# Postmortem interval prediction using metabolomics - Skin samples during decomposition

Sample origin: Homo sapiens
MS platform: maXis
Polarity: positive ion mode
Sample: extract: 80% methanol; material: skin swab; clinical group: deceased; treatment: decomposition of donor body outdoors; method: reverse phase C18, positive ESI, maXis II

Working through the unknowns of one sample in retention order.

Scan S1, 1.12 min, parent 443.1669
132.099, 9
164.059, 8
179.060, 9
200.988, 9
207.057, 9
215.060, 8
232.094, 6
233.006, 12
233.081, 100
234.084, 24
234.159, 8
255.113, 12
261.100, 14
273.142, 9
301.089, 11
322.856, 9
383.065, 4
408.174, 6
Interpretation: The ion is C22H28NaO8+. This scan alone may not settle the call. (p = 0.96)

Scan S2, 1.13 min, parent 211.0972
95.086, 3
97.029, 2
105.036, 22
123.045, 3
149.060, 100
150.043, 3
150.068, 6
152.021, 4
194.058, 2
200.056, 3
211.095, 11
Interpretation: Likely 2-(2-Hydroxyethoxy)ethyl benzoate, O=C(OCCOCCO)c1ccccc1 (C11H14O4, [M+H]+). Class: Benzene and substituted derivatives. (p = 0.74).
Possible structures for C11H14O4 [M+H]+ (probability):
  0.74 2-(2-Hydroxyethoxy)ethyl benzoate, O=C(OCCOCCO)c1ccccc1
  0.26 other
Peak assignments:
  149.060 = C9H9O2+ (*CCOC(=O)c1ccccc1)
  211.095 = precursor

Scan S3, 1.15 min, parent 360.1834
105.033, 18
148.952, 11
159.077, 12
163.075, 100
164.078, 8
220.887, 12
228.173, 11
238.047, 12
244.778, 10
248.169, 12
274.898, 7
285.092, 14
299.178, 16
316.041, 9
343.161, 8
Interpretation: Tentatively Di(propylene glycol) dibenzoate, CC(COCC(C)OC(=O)c1ccccc1)OC(=O)c1ccccc1 or a related isomer (C20H22O5, [M+NH4]+). This scan alone may not settle the call. (p = 0.58).
Possible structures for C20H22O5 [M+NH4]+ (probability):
  0.26 Di(propylene glycol) dibenzoate, CC(COCC(C)OC(=O)c1ccccc1)OC(=O)c1ccccc1
  0.09 2-(2-benzoyloxypropoxy)propyl benzoate, CC(COC(=O)c1ccccc1)OCC(C)OC(=O)c1ccccc1
  0.08 2-(1-benzoyloxypropan-2-yloxy)propyl benzoate, CC(COC(=O)c1ccccc1)OC(C)COC(=O)c1ccccc1
  0.06 3-(3-benzoyloxypropoxy)propyl benzoate, O=C(OCCCOCCCOC(=O)c1ccccc1)c1ccccc1
  0.51 other
Peak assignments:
  105.033 = C7H5O+
  163.075 = C10H11O2+ (C10H15NO3 lost)
  228.173 = C16H22N+ (C4H4O5 lost)

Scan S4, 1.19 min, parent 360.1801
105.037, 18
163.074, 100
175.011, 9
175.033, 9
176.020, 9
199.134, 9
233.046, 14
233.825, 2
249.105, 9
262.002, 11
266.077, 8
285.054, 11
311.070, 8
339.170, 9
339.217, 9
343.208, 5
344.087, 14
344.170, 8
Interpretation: Best ion formula, uncertain: C20H26NO5+. This scan alone may not settle the call. (p = 0.72).
Peak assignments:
  163.074 = C10H11O2+ (C10H15NO3 lost)
  199.134 = C11H19O3+ (C9H7NO2 lost)
  233.046 = C12H9O5+ (C8H17N lost)

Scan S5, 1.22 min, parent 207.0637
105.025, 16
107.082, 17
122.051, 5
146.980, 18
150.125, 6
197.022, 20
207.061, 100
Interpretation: Best ion formula, uncertain: C9H12NaO4+. This scan alone may not settle the call.

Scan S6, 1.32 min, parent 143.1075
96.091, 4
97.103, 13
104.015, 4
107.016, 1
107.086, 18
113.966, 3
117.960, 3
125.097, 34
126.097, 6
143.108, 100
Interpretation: Ion C8H15O2+, likely [M+H]+ of C8H14O2; structure open. This scan alone may not settle the call. (p = 0.89).
Possible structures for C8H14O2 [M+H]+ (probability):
  0.30 gamma-Octanolactone, CCCCC1CCC(=O)O1
  0.03 octane-2,7-dione, CC(=O)CCCCC(C)=O
  0.03 1,4-dimethyl-7-oxabicyclo[2.2.1]heptan-2-ol, CC12CCC(C)(O1)C(O)C2
  0.64 other
Peak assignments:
  107.086 = C8H11+ (2 H2O lost)
  125.097 = C8H13O+ (H2O lost)
  143.108 = precursor

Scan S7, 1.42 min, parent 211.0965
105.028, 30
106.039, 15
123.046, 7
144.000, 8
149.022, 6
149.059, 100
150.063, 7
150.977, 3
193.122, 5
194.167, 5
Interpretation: The ion is C11H15O4+. This scan alone may not settle the call. (p = 0.91).
Peak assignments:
  123.046 = C7H7O2+ (C4H8O2 lost)
  149.022 = C8H5O3+ (C3H10O lost)
  149.059 = C9H9O2+ (C2H6O2 lost)

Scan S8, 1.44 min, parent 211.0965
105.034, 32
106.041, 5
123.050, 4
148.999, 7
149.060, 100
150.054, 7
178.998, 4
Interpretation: Likely 2-(2-Hydroxyethoxy)ethyl benzoate, O=C(OCCOCCO)c1ccccc1 (C11H14O4, [M+H]+). Class: Benzene and substituted derivatives. (p = 0.81).
Possible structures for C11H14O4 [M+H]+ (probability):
  0.81 2-(2-Hydroxyethoxy)ethyl benzoate, O=C(OCCOCCO)c1ccccc1
  0.19 other
Peak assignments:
  105.034 = C7H5O+ benzoyl
  149.060 = C9H9O2+ (*CCOC(=O)c1ccccc1)

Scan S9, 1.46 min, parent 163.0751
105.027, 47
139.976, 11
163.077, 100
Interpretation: The ion is C10H11O2+. This scan alone may not settle the call.

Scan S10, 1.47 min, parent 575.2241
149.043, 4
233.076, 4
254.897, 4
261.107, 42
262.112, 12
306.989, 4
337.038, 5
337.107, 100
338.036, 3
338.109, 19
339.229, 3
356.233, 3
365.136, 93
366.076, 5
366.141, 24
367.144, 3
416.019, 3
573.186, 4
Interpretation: Ion C31H36NaO9+, likely [M+Na]+ of C31H36O9; structure open. (p = 0.78).
Peak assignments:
  149.043 = C5H9O5+
  261.107 = C13H18NaO4+

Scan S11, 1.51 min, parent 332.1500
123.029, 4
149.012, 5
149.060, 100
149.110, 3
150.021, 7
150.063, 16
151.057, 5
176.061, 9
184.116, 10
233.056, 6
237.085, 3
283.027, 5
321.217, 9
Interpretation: Ion C18H22NO5+, likely [M+NH4]+ of C18H18O5; structure open. (p = 0.72).
Possible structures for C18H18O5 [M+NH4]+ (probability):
  0.38 Diethylene glycol dibenzoate, O=C(OCCOCCOC(=O)c1ccccc1)c1ccccc1
  0.62 other
Peak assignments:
  149.060 = C9H9O2+ (C9H13NO3 lost)

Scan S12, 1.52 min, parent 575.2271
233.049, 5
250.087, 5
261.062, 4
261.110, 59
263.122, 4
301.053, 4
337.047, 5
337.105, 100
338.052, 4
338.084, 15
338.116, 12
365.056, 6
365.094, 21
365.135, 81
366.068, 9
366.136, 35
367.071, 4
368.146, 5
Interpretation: Ion C31H36NaO9+, likely [M+Na]+ of C31H36O9; structure open. This scan alone may not settle the call. (p = 0.74).
Peak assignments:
  261.062 = C10H13O8+

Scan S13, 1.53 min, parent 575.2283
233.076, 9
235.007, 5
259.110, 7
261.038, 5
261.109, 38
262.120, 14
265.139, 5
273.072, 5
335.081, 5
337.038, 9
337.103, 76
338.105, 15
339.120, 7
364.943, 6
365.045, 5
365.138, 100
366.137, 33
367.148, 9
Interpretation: Ion C31H36NaO9+, likely [M+Na]+ of C31H36O9; structure open. This scan alone may not settle the call. (p = 0.73).
Peak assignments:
  265.139 = C13H22NaO4+
  337.103 = C18H18NaO5+
  367.148 = C20H24NaO5+

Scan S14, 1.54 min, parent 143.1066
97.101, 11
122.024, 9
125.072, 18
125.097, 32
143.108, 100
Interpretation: Ion C8H15O2+, likely [M+H]+ of C8H14O2; structure open. (p = 0.88).
Possible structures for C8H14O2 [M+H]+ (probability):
  0.25 CCCC1CCCC(=O)O1
  0.06 3-methyl-4-(2-methylpropyl)oxetan-2-one, CC(C)CC1OC(=O)C1C
  0.05 2,4-dimethyl-5-oxohexanal, CC(=O)C(C)CC(C)C=O
  0.05 gamma-Octanolactone, CCCCC1CCC(=O)O1
  0.59 other
Peak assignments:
  97.101 = C7H13+ (CH2O2 lost)
  125.097 = C8H13O+ (H2O lost)
  143.108 = precursor

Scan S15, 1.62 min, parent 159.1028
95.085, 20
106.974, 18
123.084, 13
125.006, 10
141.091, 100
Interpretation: Ion C8H15O3+, likely [M+H]+ of C8H14O3; structure open. (p = 0.77).
Peak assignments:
  95.085 = C7H11+ (CH2O2 + H2O lost)
  141.091 = C8H13O2+ (H2O lost)
